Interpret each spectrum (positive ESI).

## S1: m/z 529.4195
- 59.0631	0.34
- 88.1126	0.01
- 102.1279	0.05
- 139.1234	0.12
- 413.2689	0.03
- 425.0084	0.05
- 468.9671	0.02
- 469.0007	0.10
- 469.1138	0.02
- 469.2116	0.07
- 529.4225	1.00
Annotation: By mass alone: 139.1234 C8H15N2+, 102.1279 C6H16N+. Retention 818 s.

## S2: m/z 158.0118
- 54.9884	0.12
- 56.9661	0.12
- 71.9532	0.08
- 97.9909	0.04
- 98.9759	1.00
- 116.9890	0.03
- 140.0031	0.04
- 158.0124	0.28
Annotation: Likely inorganic or metal-containing ion. Confidence 0.80. Retention 690 s.

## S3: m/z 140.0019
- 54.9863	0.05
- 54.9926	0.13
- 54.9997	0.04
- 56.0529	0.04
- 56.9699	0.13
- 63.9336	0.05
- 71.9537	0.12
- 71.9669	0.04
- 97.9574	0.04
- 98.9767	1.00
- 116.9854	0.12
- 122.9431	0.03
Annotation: Likely inorganic or metal-containing ion. Confidence 0.80. Retention 675 s.

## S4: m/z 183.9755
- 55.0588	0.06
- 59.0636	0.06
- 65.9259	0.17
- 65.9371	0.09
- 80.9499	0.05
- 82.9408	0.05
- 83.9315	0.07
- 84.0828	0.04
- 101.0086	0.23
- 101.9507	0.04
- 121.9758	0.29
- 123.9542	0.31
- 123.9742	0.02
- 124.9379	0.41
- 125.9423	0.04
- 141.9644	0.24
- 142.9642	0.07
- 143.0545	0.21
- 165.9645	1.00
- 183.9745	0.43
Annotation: Likely inorganic or metal-containing ion. Confidence 0.80. Retention 675 s.

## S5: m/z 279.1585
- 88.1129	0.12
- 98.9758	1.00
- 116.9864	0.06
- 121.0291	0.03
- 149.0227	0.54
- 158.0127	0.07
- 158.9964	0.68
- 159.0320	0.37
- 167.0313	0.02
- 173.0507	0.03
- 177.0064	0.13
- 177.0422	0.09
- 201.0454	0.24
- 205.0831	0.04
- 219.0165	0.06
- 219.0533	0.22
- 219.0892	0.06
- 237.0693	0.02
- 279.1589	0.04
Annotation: Likely calcium adduct ion: CaC10H27N2O4+. Confidence 0.73. Retention 682 s.

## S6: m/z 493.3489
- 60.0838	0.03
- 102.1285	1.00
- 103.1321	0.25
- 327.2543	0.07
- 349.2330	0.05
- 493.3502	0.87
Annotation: By mass alone: 102.1285 C6H16N+. Tentative formulas, best first: C24H49N2O8+, score 0.09. Retention 686 s.

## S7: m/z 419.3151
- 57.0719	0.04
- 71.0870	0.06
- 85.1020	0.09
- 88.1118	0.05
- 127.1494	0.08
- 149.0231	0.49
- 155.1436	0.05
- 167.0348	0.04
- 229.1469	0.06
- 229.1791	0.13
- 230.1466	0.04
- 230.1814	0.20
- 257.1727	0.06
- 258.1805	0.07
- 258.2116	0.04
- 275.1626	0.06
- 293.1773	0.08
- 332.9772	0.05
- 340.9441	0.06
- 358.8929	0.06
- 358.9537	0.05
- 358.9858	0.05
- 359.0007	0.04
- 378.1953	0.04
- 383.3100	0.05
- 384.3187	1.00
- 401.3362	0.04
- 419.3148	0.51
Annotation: Likely formula C26H42O4 ([M+H]+, ion C26H43O4+). Retention 680 s.

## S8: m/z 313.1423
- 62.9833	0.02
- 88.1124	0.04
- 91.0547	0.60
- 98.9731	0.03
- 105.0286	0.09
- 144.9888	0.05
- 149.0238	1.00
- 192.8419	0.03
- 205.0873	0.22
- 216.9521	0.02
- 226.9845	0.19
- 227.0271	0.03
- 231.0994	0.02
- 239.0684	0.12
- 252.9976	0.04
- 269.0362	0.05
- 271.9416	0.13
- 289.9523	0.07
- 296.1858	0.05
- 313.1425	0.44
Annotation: [M+H]+ of C19H20O4; probably Benzyl butyl phthalate, CCCCOC(=O)c1ccccc1C(=O)OCc1ccccc1 or a near isomer. A better scan would help confirm this. Confidence 0.81. Retention 696 s.
Peaks:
  91.0547: C7H7+
  149.0238: C8H5O3+
  205.0873: C12H13O3+
  313.1425: C19H21O4+ precursor
Ranked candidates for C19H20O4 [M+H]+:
  0.81 Benzyl butyl phthalate, CCCCOC(=O)c1ccccc1C(=O)OCc1ccccc1
  0.19 other

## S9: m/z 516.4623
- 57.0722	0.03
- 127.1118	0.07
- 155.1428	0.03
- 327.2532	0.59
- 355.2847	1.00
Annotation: Ion formula C30H62NO5+; adduct and structure open. Some main peaks are unassigned, so the spectrum may be mixed. Retention 760 s.

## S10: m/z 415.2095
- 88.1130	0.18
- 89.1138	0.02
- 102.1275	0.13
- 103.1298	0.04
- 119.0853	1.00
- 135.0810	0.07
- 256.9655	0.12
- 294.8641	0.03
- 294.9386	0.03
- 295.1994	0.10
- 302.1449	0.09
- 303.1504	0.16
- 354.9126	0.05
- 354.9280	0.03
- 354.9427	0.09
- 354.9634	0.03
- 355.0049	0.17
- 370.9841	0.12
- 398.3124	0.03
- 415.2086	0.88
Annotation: Ion formula probably C22H32NaO6+. Confidence 0.62. Retention 689 s.
Peaks:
  119.0853: C9H11+
  135.0810: C9H11O+
  415.2086: C22H32NaO6+ precursor

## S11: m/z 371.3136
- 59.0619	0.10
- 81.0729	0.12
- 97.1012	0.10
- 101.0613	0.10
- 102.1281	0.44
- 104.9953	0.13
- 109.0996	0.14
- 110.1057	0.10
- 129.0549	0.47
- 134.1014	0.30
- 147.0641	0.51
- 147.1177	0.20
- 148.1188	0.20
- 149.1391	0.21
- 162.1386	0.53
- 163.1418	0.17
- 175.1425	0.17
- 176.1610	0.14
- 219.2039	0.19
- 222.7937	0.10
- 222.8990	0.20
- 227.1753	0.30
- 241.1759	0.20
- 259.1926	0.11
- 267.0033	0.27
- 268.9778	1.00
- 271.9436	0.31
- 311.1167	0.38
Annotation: By mass alone: 149.1391 C5H17N4O+, 147.1177 C11H15+, 102.1281 C6H16N+, 97.1012 C7H13+. Retention 669 s.

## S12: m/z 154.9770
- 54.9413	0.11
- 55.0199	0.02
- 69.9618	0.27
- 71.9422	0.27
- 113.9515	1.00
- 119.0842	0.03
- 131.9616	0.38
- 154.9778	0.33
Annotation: Likely inorganic or metal-containing ion. Confidence 0.80. Retention 696 s.

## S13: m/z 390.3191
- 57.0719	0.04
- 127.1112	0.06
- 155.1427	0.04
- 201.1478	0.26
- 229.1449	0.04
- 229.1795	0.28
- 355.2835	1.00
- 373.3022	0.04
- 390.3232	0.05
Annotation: Ion formula probably C21H44NO5+. Retention 694 s.
Peaks:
  127.1112: C8H15O+
  155.1427: C10H19O+
  201.1478: C11H21O3+
  229.1795: C13H25O3+
  355.2835: C21H39O4+ (loss of H2O + NH3)
  390.3232: C21H44NO5+ precursor

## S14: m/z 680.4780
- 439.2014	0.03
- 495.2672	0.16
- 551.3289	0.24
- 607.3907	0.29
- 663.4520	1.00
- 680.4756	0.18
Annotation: [M+NH4]+ of C42H63O4P; probably Tris(2,4-di-tert-butylphenyl)phosphate, CC(C)(C)c1ccc(OP(=O)(Oc2ccc(C(C)(C)C)cc2C(C)(C)C)Oc2ccc(C(C)(C)C)cc2C(C)(C)C)c(C(C)(C)C)c1 or a near isomer. Confidence 0.78. Retention 798 s.
Peaks:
  495.2672: C30H40O4P+
  551.3289: C34H48O4P+
  607.3907: C38H56O4P+ (loss of C4H11N)
  663.4520: C42H64O4P+ (loss of NH3)
  680.4756: C42H67NO4P+ precursor
Ranked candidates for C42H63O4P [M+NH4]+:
  0.36 Tris(2,4-di-tert-butylphenyl)phosphate, CC(C)(C)c1ccc(OP(=O)(Oc2ccc(C(C)(C)C)cc2C(C)(C)C)Oc2ccc(C(C)(C)C)cc2C(C)(C)C)c(C(C)(C)C)c1
  0.04 tris(3,5-ditert-butylphenyl) phosphate, CC(C)(C)c1cc(OP(=O)(Oc2cc(C(C)(C)C)cc(C(C)(C)C)c2)Oc2cc(C(C)(C)C)cc(C(C)(C)C)c2)cc(C(C)(C)C)c1
  0.60 other

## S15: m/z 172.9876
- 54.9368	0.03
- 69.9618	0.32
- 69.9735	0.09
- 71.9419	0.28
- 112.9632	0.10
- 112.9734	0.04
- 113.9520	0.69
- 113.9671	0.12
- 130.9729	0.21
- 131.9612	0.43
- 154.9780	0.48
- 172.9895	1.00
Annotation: Likely inorganic or metal-containing ion. Confidence 0.80. Retention 690 s.

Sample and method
Study design: Human vitreous was collected during surgery from patients with different eye diseases and profiled for amino acids and lipids. The design compares diagnosis groups: epiretinal membrane, proliferative diabetic retinopathy and retinal detachment. No treatments were applied.
Run details: method: positive mode; run type: pooled QC
Study: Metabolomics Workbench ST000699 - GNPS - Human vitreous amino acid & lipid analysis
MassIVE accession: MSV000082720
